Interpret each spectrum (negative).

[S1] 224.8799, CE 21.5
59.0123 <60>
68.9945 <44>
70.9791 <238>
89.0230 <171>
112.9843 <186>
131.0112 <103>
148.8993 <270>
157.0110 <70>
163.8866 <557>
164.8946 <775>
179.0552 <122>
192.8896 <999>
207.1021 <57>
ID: Likely inorganic or metal-containing ion. Estimated probability 0.80. The spectrum may be mixed. Retention time: 2149 s.

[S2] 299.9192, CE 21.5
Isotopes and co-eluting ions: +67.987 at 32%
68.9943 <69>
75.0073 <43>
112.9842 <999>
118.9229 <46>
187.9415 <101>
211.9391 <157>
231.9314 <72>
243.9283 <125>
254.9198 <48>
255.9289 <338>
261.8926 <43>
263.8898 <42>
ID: Likely inorganic or metal-containing ion. Estimated probability 0.80. Retention time: 2151 s.

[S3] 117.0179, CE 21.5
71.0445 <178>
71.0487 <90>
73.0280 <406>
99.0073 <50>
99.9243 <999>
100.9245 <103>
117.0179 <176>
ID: Likely inorganic or metal-containing ion. Estimated probability 0.80. The spectrum may be mixed. Retention time: 2151 s.

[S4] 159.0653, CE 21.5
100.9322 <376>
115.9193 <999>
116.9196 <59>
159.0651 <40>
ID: Likely inorganic or metal-containing ion. Estimated probability 0.80. The spectrum may be mixed. Retention time: 2151 s.

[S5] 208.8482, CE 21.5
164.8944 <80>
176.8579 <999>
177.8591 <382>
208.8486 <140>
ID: Likely inorganic or metal-containing ion. Estimated probability 0.80. Retention time: 2151 s.

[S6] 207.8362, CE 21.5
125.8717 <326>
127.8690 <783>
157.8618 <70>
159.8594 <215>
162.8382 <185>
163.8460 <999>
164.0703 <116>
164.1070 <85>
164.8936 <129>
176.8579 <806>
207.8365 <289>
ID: Likely inorganic or metal-containing ion. Estimated probability 0.80. The spectrum may be mixed. Retention time: 2151 s.

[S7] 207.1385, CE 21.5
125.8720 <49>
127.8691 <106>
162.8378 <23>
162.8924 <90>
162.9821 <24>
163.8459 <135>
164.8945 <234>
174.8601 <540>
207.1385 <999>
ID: Likely inorganic or metal-containing ion. Estimated probability 0.80. The spectrum may be mixed. Retention time: 2152 s.

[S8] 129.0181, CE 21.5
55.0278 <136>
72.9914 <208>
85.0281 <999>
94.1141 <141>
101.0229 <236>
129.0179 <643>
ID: Likely inorganic or metal-containing ion. This scan alone may not settle the call. Estimated probability 0.78. The spectrum may be mixed. Retention time: 2153 s.

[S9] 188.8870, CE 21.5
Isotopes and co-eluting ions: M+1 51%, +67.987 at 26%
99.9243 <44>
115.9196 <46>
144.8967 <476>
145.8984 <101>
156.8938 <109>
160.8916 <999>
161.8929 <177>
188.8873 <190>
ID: Likely inorganic or metal-containing ion. Estimated probability 0.80. Retention time: 2153 s.

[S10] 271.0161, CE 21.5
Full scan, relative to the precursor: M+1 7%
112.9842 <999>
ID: Likely inorganic or metal-containing ion. This scan alone may not settle the call. Estimated probability 0.78. Retention time: 2153 s.

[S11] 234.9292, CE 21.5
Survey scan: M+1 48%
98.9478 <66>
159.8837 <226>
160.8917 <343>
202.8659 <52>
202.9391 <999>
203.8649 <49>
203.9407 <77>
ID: Likely inorganic or metal-containing ion. Estimated probability 0.80. Retention time: 2154 s.

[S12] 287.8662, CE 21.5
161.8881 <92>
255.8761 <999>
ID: Likely inorganic or metal-containing ion. This scan alone may not settle the call. Estimated probability 0.78. Retention time: 2154 s.

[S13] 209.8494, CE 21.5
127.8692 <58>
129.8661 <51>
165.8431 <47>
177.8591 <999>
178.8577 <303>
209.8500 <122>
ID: Likely inorganic or metal-containing ion. Estimated probability 0.80. Retention time: 2154 s.

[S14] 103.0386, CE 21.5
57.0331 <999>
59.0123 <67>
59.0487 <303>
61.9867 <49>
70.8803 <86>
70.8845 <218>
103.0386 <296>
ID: Precursor loses CO2 to 59.0487, CH2O2 to 57.0331. Retention time: 2154 s.

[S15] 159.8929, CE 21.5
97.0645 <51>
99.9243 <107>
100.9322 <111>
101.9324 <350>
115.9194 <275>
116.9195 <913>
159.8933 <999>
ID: Likely inorganic or metal-containing ion. Estimated probability 0.80. The spectrum may be mixed. Retention time: 2154 s.

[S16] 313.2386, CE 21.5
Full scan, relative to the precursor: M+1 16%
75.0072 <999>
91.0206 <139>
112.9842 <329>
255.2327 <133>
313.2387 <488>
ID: Likely formula C18H34O4 ([M-H]-, ion C18H33O4-). Much of the strong signal is not assigned to this ion. Retention time: 2155 s.

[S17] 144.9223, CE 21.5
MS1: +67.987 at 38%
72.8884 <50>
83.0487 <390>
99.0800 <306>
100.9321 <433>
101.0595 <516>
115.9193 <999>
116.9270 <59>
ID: Likely inorganic or metal-containing ion. Estimated probability 0.80. Retention time: 2155 s.

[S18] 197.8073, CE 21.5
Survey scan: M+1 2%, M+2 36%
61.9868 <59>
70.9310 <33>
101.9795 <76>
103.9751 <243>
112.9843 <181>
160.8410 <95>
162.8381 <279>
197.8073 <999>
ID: Likely inorganic or metal-containing ion. Estimated probability 0.80. Retention time: 2155 s.

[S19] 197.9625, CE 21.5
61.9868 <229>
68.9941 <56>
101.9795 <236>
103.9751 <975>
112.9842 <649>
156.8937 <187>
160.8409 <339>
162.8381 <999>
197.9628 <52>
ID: Likely inorganic or metal-containing ion. Estimated probability 0.80. The spectrum may be mixed. Retention time: 2155 s.

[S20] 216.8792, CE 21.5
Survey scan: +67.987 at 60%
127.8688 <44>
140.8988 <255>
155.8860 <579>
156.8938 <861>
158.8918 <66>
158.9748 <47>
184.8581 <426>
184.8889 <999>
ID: Likely inorganic or metal-containing ion. Estimated probability 0.80. Retention time: 2159 s.

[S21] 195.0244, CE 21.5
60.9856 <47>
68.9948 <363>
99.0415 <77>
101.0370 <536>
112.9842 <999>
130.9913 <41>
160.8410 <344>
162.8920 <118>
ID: Likely inorganic or metal-containing ion. Estimated probability 0.80. Retention time: 2159 s.

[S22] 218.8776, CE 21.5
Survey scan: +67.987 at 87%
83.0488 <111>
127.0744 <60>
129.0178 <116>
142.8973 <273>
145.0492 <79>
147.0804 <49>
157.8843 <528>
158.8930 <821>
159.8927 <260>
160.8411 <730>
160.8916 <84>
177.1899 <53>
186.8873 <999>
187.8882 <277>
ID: Likely inorganic or metal-containing ion. Estimated probability 0.80. Retention time: 2159 s.

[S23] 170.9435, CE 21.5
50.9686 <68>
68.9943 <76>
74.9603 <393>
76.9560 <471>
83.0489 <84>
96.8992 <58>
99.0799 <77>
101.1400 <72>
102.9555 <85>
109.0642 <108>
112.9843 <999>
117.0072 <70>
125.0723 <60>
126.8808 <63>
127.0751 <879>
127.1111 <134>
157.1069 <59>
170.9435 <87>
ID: Likely inorganic or metal-containing ion. Estimated probability 0.80. The spectrum may be mixed. Retention time: 2159 s.

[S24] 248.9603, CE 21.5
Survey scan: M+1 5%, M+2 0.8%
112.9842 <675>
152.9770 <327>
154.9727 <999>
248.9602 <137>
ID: Likely inorganic or metal-containing ion. Estimated probability 0.80. Retention time: 2160 s.

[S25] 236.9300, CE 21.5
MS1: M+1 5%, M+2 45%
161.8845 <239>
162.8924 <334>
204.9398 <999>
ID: Likely inorganic or metal-containing ion. Estimated probability 0.80. Retention time: 2160 s.

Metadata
Sample origin: Solanum lycopersicum
Acquired on: Thermo Q Exactive Plus Orbitrap
Sample metadata: extract: isopropanol/chloroform/methanol lipid extraction; method: C30 reversed phase, negative mode; strain: Moneymaker; material: roots; treatment: hypoxia (48 h waterlogging); chromatography: Reversed phase; Thermo Accucore C30 (150 x 2.1mm,2.6um)
Title: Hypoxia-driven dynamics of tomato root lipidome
